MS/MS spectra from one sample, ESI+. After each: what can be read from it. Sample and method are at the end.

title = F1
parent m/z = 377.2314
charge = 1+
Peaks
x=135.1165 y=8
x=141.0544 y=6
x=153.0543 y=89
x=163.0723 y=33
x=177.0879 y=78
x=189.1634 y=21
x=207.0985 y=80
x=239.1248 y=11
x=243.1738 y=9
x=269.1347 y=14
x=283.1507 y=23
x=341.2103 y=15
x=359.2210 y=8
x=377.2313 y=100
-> Precursor loses 2 H2O to 341.2103. Likely formula C22H32O5 ([M+H]+, ion C22H33O5+). Much of the strong signal is not assigned to this ion. tR 272 s.

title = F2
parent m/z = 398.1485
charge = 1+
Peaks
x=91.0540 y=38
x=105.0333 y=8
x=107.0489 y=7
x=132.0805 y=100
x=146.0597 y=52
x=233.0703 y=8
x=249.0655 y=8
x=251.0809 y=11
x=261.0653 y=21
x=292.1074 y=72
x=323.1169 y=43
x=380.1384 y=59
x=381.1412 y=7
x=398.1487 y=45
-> Precursor loses H2O to 380.1384, C2H5NO2 to 323.1169. [M+H]+ of C24H19N3O3, probably benzomalvin E, CN1C(=O)c2ccccc2-n2c(nc3ccccc3c2=O)C1C(O)c1ccccc1. Class: Pyrimidodiazepines. Confidence 0.72. tR 280 s.
Ranked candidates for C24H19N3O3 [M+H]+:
  benzomalvin E, CN1C(=O)c2ccccc2-n2c(nc3ccccc3c2=O)C1C(O)c1ccccc1 72%
  other 28%

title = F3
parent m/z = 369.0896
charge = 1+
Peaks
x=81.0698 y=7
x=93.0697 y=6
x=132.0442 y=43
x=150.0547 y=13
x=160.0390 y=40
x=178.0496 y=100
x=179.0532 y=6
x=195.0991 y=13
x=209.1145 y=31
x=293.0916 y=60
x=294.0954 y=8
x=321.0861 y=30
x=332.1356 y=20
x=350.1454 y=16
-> Precursor loses CH4S to 321.0861. Likely formula C19H16N2O4S ([M+H]+, ion C19H17N2O4S+). Class: Indoles and derivatives. Confidence 0.85. tR 288 s.
Ranked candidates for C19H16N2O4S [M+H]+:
  Spirobrocazine B, CSC12Cc3cccc(O)c3N1C(=O)C1(Cc3ccccc3O1)NC2=O 26%
  other 74%

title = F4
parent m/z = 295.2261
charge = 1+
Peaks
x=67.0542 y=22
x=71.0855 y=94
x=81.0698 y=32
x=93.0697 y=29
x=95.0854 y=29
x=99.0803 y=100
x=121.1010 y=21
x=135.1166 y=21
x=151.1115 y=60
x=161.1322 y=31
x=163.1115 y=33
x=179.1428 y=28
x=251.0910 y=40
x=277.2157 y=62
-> Precursor loses H2O to 277.2157. Small ions: 151.1115 C10H15O+, 99.0803 C6H11O+, 71.0855 C5H11+. No formula scored well. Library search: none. tR 289 s.

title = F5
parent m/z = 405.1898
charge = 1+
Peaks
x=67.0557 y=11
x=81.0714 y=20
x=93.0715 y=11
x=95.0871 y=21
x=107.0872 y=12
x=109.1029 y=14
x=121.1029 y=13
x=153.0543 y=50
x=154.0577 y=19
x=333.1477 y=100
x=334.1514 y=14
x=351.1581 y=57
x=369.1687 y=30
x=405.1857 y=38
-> Precursor loses 2 H2O to 369.1687, 3 H2O to 351.1581. Likely formula C22H28O7 ([M+H]+, ion C22H29O7+). Confidence 0.81. tR 294 s.

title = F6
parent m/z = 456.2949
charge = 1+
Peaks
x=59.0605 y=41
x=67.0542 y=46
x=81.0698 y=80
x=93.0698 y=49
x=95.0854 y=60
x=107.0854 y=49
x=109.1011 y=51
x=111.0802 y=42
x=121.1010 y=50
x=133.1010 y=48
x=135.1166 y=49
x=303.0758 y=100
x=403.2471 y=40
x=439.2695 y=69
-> Precursor loses NH3 to 439.2695. Likely formula C24H38O7 ([M+NH4]+, ion C24H42NO7+). Confidence 0.95. tR 296 s.

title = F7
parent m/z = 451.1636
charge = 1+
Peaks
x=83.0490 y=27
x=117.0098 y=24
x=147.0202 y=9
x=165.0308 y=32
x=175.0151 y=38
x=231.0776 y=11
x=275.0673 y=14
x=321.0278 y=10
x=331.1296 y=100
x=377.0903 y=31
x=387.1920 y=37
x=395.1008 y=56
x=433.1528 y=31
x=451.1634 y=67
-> Precursor loses H2O to 433.1528, C4H8 to 395.1008. Tentative composition C19H33O8P2+. Confidence 0.61. tR 302 s.

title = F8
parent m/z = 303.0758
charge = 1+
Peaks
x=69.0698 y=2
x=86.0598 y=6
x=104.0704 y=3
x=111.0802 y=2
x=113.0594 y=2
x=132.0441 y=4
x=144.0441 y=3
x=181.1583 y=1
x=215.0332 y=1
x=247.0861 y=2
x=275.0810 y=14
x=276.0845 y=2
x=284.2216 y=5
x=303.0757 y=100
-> Precursor loses CO to 275.0810. Tentative composition C18H11N2O3+. tR 302 s.

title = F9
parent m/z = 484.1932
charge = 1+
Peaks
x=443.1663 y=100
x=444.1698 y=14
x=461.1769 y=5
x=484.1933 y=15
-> Tentative formulas, best first: C24H31NNaO8+ 0.37; C30H30NO3S+ 0.14. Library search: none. tR 307 s.

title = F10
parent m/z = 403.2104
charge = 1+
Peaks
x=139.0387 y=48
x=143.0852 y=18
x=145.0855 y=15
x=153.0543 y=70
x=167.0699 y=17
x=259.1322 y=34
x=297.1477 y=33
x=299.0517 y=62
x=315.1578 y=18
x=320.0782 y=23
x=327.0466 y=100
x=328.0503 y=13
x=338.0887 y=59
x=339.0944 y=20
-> Ion formula C23H31O6+; adduct and structure open. tR 309 s.

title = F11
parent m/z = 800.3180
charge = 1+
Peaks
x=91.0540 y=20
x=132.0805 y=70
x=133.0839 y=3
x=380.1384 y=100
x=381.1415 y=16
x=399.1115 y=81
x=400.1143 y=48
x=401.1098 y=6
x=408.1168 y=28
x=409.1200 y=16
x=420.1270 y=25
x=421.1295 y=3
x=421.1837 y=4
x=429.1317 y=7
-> Small ions: 132.0805 C9H10N+, 91.0540 C7H7+. Often a marker: 91.0540 (benzyl or tropylium); isomers are possible. No formula scored well. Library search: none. tR 311 s.

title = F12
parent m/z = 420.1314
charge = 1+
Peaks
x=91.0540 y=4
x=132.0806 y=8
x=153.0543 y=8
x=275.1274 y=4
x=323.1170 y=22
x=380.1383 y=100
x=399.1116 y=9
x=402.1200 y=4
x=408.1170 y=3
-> Small ions: 153.0543 C8H9O3+, 132.0806 C9H10N+. Tentative formulas, best first: C24H19N3NaO3+ 0.08. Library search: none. tR 312 s.

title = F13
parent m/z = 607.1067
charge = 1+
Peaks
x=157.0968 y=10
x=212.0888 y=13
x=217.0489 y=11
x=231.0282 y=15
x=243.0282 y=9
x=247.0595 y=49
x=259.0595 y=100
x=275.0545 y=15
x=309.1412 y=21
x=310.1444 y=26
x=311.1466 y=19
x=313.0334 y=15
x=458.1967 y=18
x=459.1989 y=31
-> [M+H]+ of C30H22O14; best candidate, uncertain: Xanthoepocin 130120, COC12OC1(C13OC1(OC)C(=O)c1cc4cc(C)oc(=O)c4c(O)c1C3O)C(O)c1c(cc3cc(C)oc(=O)c3c1O)C2=O. Class: Naphthopyrans. Confidence 0.60. tR 315 s.
Ranked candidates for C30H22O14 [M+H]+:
  Xanthoepocin 130120, COC12OC1(C13OC1(OC)C(=O)c1cc4cc(C)oc(=O)c4c(O)c1C3O)C(O)c1c(cc3cc(C)oc(=O)c3c1O)C2=O 60%
  Diaporine, COC12OC1(C13OC1(OC)C(=O)c1cc4oc(C)cc(=O)c4c(O)c1C3O)C(O)c1c(cc3oc(C)cc(=O)c3c1O)C2=O 11%
  other 29%

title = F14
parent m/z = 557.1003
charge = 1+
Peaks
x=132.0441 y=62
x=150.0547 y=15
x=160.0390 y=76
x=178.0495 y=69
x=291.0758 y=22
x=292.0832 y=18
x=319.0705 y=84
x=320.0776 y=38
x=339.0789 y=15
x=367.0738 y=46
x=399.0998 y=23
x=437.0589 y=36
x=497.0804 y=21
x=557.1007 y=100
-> Precursor loses C2H4O2 to 497.0804. Tentatively LL-S 88beta, CSC12CC3=COC=CC(OC(C)=O)C3N1C(=O)C1(SC)CC3=COC=CC(OC(C)=O)C3N1C2=O or a related isomer (C24H26N2O8S2, [M+Na]+). Class: Carboxylic acids and derivatives. Another ion of the same compound would help confirm this. Confidence 0.50. tR 315 s.

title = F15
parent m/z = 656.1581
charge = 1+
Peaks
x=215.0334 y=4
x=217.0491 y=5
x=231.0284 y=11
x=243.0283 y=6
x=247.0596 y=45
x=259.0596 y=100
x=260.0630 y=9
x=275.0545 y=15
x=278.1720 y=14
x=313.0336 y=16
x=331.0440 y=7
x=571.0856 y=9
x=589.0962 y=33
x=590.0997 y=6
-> Likely formula C31H26O15 ([M+NH4]+, ion C31H30NO15+). Another ion of the same compound would help confirm this. Confidence 0.79. tR 317 s.

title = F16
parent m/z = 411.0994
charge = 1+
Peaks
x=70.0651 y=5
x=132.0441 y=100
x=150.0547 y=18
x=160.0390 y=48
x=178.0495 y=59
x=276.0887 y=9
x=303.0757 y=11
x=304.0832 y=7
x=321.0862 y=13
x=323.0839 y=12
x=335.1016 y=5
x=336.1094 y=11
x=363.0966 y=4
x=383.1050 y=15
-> Precursor loses CO to 383.1050. Tentative composition C21H19N2O5S+. Confidence 0.78. tR 320 s.

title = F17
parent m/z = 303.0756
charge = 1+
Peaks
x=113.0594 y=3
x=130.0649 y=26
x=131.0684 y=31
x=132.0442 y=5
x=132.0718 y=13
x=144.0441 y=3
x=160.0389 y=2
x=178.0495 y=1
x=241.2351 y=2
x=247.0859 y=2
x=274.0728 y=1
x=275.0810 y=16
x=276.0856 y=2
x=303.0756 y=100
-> Precursor loses CO to 275.0810. Small ions: 130.0649 C9H8N+, 113.0594 C6H9O2+. Often a marker: 130.0649 (indole methylene); isomers are possible. No formula scored well. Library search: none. tR 320 s.

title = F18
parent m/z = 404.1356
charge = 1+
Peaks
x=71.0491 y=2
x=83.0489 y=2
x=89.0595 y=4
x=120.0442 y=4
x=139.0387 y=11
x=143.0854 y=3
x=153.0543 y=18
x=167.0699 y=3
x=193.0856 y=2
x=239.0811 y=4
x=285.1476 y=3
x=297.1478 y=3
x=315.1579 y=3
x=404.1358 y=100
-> [M+Na]+ of C24H19N3O2, probably Benzomalvin-A, CN1C(=O)c2ccccc2-n2c(nc3ccccc3c2=O)C1Cc1ccccc1. Class: Pyrimidodiazepines. Another ion of the same compound would help confirm this. Confidence 0.81. tR 322 s.

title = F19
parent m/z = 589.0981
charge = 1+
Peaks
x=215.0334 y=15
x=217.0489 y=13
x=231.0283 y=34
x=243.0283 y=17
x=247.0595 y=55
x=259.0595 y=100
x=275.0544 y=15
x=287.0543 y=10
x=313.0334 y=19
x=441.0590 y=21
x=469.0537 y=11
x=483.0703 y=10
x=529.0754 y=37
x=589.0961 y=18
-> Ion formula C30H21O13+; adduct and structure open. Class: Naphthopyrans. Confidence 1.00. tR 333 s.
Ranked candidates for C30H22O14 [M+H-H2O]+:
  Xanthoepocin 130120, COC12OC1(C13OC1(OC)C(=O)c1cc4cc(C)oc(=O)c4c(O)c1C3O)C(O)c1c(cc3cc(C)oc(=O)c3c1O)C2=O 30%
  Diaporine, COC12OC1(C13OC1(OC)C(=O)c1cc4oc(C)cc(=O)c4c(O)c1C3O)C(O)c1c(cc3oc(C)cc(=O)c3c1O)C2=O 3%
  other 67%

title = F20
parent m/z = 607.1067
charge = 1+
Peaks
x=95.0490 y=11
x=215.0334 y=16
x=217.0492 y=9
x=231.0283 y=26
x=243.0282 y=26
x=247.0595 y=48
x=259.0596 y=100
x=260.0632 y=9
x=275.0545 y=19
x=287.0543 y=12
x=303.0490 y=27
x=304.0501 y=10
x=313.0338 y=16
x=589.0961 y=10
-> Precursor loses H2O to 589.0961. Tentatively Xanthoepocin 130120, COC12OC1(C13OC1(OC)C(=O)c1cc4cc(C)oc(=O)c4c(O)c1C3O)C(O)c1c(cc3cc(C)oc(=O)c3c1O)C2=O or a related isomer (C30H22O14, [M+H]+). Class: Naphthopyrans. Confidence 0.70. tR 337 s.
Ranked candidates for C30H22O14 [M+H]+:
  Xanthoepocin 130120, COC12OC1(C13OC1(OC)C(=O)c1cc4cc(C)oc(=O)c4c(O)c1C3O)C(O)c1c(cc3cc(C)oc(=O)c3c1O)C2=O 30%
  Diaporine, COC12OC1(C13OC1(OC)C(=O)c1cc4oc(C)cc(=O)c4c(O)c1C3O)C(O)c1c(cc3oc(C)cc(=O)c3c1O)C2=O 30%
  other 40%

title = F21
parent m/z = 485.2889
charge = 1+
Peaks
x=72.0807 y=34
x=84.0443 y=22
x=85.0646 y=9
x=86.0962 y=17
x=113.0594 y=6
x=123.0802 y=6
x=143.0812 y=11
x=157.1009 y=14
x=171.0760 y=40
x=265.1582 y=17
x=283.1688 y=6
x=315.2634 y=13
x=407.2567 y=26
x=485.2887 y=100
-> Small ions: 171.0760 C7H11N2O3+, 84.0443 C4H6NO+, 72.0807 C4H10N+. Often a marker: 84.0443 (glutamate or glutamine fragment); isomers are possible. Tentative formulas, best first: C22H41N6O4S+ 0.16. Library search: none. tR 338 s.

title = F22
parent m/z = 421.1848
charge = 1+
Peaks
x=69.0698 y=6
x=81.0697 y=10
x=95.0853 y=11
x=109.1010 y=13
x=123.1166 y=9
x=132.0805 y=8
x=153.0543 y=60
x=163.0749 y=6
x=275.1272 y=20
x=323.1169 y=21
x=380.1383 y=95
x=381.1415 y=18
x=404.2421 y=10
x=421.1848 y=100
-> Precursor loses C6H10O4 to 275.1272. Likely formula C22H28O8 ([M+H]+, ion C22H29O8+). tR 340 s.

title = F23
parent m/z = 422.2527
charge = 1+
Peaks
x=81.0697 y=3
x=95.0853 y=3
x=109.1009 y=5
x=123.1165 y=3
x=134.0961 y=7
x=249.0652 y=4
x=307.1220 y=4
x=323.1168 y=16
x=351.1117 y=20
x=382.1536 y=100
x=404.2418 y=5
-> Ion formula C23H36NO6+; adduct and structure open. A better scan would help confirm this. Much of the strong signal is not assigned to this ion. tR 344 s.

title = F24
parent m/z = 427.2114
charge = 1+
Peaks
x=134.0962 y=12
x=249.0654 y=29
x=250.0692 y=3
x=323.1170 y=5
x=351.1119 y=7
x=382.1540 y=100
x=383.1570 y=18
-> Tentative composition C25H31O6+. A better scan would help confirm this. Much of the strong signal is not assigned to this ion. tR 345 s.

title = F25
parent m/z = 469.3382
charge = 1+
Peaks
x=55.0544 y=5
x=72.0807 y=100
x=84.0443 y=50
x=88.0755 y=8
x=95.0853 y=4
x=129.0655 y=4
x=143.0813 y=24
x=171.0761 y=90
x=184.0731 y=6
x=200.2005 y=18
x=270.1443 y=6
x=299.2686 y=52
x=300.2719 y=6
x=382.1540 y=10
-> Tentative composition C24H45N4O5+. Class: Carboxylic acids and derivatives. Confidence 0.73. tR 346 s.
Ranked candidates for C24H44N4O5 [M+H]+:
  CCCCCCCCCCCC(=O)NC(=O)C(NC(=O)C(CCC(N)=O)NC(C)=O)C(C)C (in silico) 12%
  other 88%

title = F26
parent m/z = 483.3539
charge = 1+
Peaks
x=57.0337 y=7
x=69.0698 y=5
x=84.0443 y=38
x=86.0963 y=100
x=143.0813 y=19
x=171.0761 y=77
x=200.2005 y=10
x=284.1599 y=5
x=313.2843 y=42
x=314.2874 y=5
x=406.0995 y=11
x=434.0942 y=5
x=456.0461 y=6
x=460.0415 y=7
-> Tentative composition C25H47N4O5+. Confidence 0.70. tR 351 s.

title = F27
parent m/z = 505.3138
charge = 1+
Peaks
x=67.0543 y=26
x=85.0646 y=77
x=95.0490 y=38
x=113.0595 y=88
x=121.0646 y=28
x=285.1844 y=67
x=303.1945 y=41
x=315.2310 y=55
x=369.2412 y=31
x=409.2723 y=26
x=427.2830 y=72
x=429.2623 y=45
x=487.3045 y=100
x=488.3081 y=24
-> Precursor loses H2O to 487.3045. Small ions: 113.0595 C6H9O2+, 95.0490 C6H7O+, 85.0646 C5H9O+. Tentative formulas, best first: C29H45O7+ 0.89. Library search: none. tR 355 s.

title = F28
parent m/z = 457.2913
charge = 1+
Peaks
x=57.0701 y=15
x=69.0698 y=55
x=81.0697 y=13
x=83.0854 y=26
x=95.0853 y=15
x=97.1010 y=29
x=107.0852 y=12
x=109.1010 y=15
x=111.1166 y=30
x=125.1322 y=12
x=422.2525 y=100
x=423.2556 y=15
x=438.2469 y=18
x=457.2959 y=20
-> Small ions: 111.1166 C8H15+, 97.1010 C7H13+, 69.0698 C5H9+. Tentative formulas, best first: C23H41N2O7+ 0.41. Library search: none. tR 361 s.

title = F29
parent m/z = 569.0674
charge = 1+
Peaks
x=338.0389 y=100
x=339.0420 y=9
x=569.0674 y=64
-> Tentative composition C28H18NaO12+. Another ion of the same compound would help confirm this. Confidence 0.70. tR 367 s.

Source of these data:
Source given for the study: Alternaria
Mass spectrometer: Q Exactive
Sample: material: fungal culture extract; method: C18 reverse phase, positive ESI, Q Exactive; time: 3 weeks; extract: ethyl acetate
Dataset: Chemical and Genetic Fungal Diversity
Keywords: LCMS, ALTERNARIA
Repository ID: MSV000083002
